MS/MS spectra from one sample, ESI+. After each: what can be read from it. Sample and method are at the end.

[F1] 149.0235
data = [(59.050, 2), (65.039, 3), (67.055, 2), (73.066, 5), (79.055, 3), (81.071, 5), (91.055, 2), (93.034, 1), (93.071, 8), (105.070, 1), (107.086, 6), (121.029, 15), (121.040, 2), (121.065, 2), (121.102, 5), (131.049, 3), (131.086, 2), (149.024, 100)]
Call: Neutral losses: CO to 121.029. Assigned ions: 121.029 C7H5O2+, 93.034 C6H5O+, 65.039 C5H5+. Composition C8H5O3+; not identified further. Retention 13.8 min.

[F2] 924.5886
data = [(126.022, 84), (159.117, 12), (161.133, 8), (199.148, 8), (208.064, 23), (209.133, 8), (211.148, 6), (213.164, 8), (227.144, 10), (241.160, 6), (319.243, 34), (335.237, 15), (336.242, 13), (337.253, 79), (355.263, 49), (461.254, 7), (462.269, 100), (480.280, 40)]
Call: Low-mass fragments fit 161.133 C12H17+, 159.117 C12H15+. Formula: undetermined. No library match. Retention 14.2 min.

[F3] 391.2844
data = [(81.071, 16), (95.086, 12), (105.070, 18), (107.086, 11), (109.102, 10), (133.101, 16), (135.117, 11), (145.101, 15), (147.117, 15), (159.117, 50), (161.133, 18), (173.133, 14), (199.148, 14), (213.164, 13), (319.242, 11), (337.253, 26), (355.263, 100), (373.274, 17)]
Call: Neutral losses: H2O to 373.274, 3 H2O to 337.253. Assigned ions: 373.274 C24H37O3+, 337.253 C24H33O+, 161.133 C12H17+, 159.117 C12H15+, 133.101 C10H13+, 105.070 C8H9+. Likely formula C24H38O4 ([M+H]+, ion C24H39O4+). Likely class: Steroids and steroid derivatives. Retention 13.8 min.
Candidates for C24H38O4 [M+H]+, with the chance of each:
  CC(CCC(=O)O)C1CCC2C3CC(=O)C4CC(O)CCC4(C)C3CCC12C 9%
  3beta,7beta-Dihydroxychol-5-en-24-oic Acid, CC(CCC(=O)O)C1CCC2C3C(O)C=C4CC(O)CCC4(C)C3CCC12C 5%
  not listed 86%

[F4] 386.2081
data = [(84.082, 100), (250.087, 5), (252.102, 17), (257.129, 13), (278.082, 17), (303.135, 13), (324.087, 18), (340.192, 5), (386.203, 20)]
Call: Tentative composition C21H28N3O4+. Retention 12.7 min.
Candidates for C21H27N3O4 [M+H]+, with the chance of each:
  Cc1cc(CN2C(=O)COc3cc(CCCOC4CCNCC4)ccc32)no1 14%
  not listed 86%

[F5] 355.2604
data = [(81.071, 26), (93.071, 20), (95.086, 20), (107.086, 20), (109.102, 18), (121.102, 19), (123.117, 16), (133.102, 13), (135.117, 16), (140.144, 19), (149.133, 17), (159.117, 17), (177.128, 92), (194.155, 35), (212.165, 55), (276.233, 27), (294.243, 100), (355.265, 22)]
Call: Low-mass fragments fit 95.086 C7H11+, 93.071 C7H9+, 81.071 C6H9+. Candidate ion formulas, none certain: C19H35N2O4+ 0.40. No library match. Retention 12.3 min.

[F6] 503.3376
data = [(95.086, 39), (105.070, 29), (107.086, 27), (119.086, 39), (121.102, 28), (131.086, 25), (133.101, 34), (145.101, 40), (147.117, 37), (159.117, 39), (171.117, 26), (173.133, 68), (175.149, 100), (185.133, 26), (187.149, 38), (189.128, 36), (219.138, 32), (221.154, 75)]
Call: Assigned ions: 221.154 C14H21O2+, 175.149 C13H19+, 173.133 C13H17+, 145.101 C11H13+. Tentatively ilexgeninA, CC1CCC2(C(=O)O)CCC3(C)C(=CCC4C5(C)CCC(O)C(C)(C(=O)O)C5CCC43C)C2C1(C)O or a related isomer (C30H46O6, [M+H]+). Likely class: Prenol lipids. Retention 13.0 min.

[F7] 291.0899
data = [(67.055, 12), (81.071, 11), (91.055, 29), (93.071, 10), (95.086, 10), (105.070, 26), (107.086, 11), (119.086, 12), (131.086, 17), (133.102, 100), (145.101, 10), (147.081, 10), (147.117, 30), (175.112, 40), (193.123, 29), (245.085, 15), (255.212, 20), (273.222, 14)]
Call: Neutral losses: CH2O2 to 245.085. Main product ions: 147.117 C11H15+, 133.102 C10H13+. Likely formula C12H18O6S ([M+H]+, ion C12H19O6S+). Retention 12.5 min.

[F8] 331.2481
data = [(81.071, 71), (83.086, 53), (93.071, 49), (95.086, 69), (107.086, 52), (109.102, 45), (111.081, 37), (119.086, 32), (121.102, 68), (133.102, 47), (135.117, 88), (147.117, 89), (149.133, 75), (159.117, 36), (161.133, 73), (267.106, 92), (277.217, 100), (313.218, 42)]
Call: Neutral losses: 3 H2O to 277.217. Main product ions: 277.217 C18H29O2+, 147.117 C11H15+. Tentative composition C18H35O5+. Retention 12.9 min.

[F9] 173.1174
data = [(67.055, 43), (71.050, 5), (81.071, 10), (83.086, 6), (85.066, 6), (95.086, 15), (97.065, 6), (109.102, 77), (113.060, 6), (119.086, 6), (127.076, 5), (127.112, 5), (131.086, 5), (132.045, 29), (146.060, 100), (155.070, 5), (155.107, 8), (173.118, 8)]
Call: Neutral losses: CH2O2 + H2O to 109.102. Assigned ions: 109.102 C8H13+, 95.086 C7H11+, 67.055 C5H7+. Likely formula C9H16O3 ([M+H]+, ion C9H17O3+). Retention 13.8 min.

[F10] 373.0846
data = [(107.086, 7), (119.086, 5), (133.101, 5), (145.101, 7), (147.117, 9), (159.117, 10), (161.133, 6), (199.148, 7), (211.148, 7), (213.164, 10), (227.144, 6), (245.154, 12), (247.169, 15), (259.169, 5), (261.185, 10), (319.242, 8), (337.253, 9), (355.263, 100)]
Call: Low-mass fragments fit 159.117 C12H15+, 147.117 C11H15+, 145.101 C11H13+. Formula: undetermined. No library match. Retention 14.1 min.

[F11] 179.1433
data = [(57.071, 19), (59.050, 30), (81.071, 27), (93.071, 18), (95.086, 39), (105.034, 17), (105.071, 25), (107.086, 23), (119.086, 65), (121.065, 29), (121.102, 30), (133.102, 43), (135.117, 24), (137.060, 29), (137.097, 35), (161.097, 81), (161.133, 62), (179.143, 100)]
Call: Neutral losses: H2O to 161.133, C3H6 to 137.097, C2H6O to 133.102. Peaks explained: 161.133 C12H17+, 119.086 C9H11+. Composition C12H19O+; not identified further. Retention 14.0 min.

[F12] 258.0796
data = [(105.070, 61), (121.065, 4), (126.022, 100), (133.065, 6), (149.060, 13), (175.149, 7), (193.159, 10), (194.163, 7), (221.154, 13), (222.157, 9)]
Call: Assigned ions: 149.060 C9H9O2+, 126.022 C2H8NO3S+, 105.070 C8H9+. Likely formula C11H15NO4S ([M+H]+, ion C11H16NO4S+). Retention 13.8 min.
Candidates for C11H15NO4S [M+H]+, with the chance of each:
  O=C(CCc1ccccc1)NCCS(=O)(=O)O (in silico) 5%
  Cc1ccc(CC(=O)NCCS(=O)(=O)O)cc1 (in silico) 5%
  Cc1cccc(CC(=O)NCCS(=O)(=O)O)c1 (in silico) 3%
  not listed 87%

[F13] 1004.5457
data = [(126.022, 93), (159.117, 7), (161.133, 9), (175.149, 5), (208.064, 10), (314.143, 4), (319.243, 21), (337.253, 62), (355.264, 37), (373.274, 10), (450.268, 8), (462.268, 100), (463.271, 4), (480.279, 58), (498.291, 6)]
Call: Low-mass fragments fit 161.133 C12H17+, 159.117 C12H15+. Formula: undetermined. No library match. Retention 14.4 min.

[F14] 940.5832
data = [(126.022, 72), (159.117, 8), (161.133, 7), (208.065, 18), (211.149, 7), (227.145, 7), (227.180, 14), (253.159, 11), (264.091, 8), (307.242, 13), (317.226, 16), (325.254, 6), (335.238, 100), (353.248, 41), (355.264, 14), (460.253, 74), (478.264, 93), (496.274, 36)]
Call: Low-mass fragments fit 161.133 C12H17+, 159.117 C12H15+. Formula: undetermined. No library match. Retention 14.2 min.

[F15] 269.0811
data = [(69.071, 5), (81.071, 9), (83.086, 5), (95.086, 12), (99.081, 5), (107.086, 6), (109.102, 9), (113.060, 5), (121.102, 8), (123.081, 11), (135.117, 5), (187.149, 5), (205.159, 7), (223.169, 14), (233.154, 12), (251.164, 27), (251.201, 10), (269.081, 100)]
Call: Tentative composition C16H13O4+. Another ion of the same compound would help confirm this. Retention 13.9 min.

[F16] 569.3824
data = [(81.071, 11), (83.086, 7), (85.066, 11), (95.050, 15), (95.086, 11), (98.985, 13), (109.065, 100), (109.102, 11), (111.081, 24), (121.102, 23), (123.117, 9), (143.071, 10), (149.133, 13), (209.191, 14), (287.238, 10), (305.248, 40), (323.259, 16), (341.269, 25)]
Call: Low-mass fragments fit 121.102 C9H13+, 111.081 C7H11O+, 109.065 C7H9O+. Candidate ion formulas, none certain: C35H53O6+ 0.17. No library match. Retention 14.3 min.

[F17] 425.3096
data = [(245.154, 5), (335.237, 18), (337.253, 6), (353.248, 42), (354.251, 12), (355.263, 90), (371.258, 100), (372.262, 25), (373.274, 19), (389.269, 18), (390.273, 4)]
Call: Tentatively CC(CCC(=O)O)C1CCC2C3C(=O)C(O)C4CC(O)CCC4(C)C3CCC12C or a related isomer (C24H38O5, [M+NH4]+). Likely class: Steroids and steroid derivatives. What was isolated is the M+1 isotope of that ion. Retention 14.3 min.

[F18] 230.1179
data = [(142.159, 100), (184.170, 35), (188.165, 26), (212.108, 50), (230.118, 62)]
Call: Neutral losses: H2O to 212.108. Composition C14H16NO2+; not identified further. This scan alone may not settle the call. Much of the strong signal is not assigned to this ion. Retention 14.0 min.

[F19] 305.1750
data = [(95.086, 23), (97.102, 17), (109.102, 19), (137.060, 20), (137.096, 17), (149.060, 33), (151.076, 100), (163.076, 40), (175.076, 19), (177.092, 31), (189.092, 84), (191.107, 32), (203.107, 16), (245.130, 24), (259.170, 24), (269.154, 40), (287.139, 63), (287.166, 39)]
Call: Neutral losses: H2O to 287.166, 2 H2O to 269.154, CH2O2 to 259.170. Low-mass fragments fit 109.102 C8H13+, 97.102 C7H13+, 95.086 C7H11+. Formula: undetermined. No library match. Retention 13.3 min.

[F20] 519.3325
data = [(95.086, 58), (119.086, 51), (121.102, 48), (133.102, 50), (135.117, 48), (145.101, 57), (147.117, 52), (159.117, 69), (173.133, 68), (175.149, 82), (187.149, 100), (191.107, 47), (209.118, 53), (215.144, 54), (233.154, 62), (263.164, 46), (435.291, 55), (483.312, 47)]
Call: Neutral losses: 2 H2O to 483.312. Assigned ions: 187.149 C14H19+, 175.149 C13H19+, 173.133 C13H17+, 159.117 C12H15+. Tentative composition C30H47O7+. Retention 13.0 min.

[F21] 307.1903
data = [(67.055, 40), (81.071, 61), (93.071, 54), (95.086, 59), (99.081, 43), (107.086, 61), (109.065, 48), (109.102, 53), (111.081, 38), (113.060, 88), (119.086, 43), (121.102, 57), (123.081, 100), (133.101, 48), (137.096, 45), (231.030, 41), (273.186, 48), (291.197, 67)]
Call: Main product ions: 123.081 C8H11O+, 113.060 C6H9O2+. A weak lead: FA 18:5;O2, C18H26O4, [M+H]+. Retention 14.4 min.

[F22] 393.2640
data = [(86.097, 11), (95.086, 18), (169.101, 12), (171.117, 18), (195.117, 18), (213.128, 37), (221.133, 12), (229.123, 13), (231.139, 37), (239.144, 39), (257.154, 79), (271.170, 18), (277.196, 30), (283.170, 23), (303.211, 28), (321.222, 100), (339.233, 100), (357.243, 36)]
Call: Neutral losses: 3 H2O to 339.233. Low-mass fragments fit 171.117 C13H15+, 169.101 C13H13+, 95.086 C7H11+. Formula: undetermined. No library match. Retention 12.6 min.

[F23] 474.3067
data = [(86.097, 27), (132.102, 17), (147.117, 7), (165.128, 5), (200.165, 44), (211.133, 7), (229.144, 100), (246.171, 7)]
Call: Assigned ions: 229.144 C12H21O4+, 200.165 C11H22NO2+, 86.097 C5H12N+. Tentative composition C24H44NO8+. Retention 12.8 min.

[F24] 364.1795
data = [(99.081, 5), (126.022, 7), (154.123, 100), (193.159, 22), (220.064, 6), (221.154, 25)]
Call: Candidate ion formulas, none certain: C16H30NO6S+ 0.87. The first would be C16H29NO6S as [M+H]+. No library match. Retention 14.3 min.

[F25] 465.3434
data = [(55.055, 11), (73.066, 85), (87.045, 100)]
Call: Candidate ion formulas, none certain: C24H49O8+ 0.81. The first would be C24H48O8 as [M+H]+. Assuming C24H49O8+: fragment formulas: 87.045 C4H7O2+, 73.066 C4H9O+, 55.055 C4H7+. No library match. Retention 13.9 min.

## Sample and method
Source: Mus musculus
Mass spectrometer: Q-Exactive
Study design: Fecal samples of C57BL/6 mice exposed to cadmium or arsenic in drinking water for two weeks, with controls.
Strain: C57BL/6
Material: feces
Medium: drinking water
Method: nanoLC Q-Exactive positive DDA
Time: 2 weeks exposure
Dataset: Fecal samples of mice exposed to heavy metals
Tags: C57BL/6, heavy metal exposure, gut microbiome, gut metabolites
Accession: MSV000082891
